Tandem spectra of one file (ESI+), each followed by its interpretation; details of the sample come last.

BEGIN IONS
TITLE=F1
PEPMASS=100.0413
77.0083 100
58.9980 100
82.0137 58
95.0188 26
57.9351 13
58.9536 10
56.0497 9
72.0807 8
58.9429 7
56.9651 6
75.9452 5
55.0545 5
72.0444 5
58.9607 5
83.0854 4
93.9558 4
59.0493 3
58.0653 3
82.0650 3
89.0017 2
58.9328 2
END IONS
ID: Low-mass fragments fit 56.0497 C3H6N+. No formula scored well. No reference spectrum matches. RT 1.2 min.

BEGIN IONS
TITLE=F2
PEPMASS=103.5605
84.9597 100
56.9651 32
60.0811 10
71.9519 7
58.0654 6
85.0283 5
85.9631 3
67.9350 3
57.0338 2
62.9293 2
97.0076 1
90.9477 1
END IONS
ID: No formula scored well. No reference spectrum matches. RT 1.2 min.

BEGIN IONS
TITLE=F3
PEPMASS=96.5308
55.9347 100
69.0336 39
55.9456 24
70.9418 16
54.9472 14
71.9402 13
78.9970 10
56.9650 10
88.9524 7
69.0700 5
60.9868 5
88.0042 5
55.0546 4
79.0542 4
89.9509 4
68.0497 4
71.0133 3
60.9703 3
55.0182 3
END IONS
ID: No formula scored well. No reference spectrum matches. RT 1.2 min.

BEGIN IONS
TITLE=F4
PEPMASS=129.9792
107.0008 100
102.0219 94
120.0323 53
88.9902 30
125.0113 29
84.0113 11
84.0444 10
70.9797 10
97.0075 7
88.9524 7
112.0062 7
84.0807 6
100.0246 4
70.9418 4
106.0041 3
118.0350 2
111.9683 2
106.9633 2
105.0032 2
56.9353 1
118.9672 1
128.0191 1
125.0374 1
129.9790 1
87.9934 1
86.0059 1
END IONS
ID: No formula scored well. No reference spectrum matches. RT 1.3 min.

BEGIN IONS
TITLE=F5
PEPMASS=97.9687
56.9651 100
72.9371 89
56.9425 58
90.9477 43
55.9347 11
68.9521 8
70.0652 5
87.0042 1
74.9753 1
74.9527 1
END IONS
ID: Likely inorganic or metal-containing ion. RT 1.3 min.

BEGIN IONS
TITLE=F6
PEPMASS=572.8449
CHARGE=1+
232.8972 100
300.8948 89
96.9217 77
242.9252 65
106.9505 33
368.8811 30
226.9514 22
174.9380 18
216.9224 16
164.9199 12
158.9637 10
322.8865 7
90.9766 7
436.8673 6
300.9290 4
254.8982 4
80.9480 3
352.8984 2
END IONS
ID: Likely inorganic or metal-containing ion. RT 1.4 min.

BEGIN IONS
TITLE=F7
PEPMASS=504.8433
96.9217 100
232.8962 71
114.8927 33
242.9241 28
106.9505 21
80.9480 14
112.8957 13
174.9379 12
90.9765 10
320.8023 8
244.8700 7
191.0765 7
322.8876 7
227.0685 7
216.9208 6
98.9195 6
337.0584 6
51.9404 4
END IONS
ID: Likely inorganic or metal-containing ion. RT 1.4 min.

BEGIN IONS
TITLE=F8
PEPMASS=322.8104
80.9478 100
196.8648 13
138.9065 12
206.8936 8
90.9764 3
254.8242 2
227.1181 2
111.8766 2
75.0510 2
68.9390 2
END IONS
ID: Likely inorganic or metal-containing ion. RT 1.5 min.

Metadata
Species: Homo sapiens
This injection: method: LC-MS/MS positive, data-dependent MS2 setting IE1; material: plasma
Dataset: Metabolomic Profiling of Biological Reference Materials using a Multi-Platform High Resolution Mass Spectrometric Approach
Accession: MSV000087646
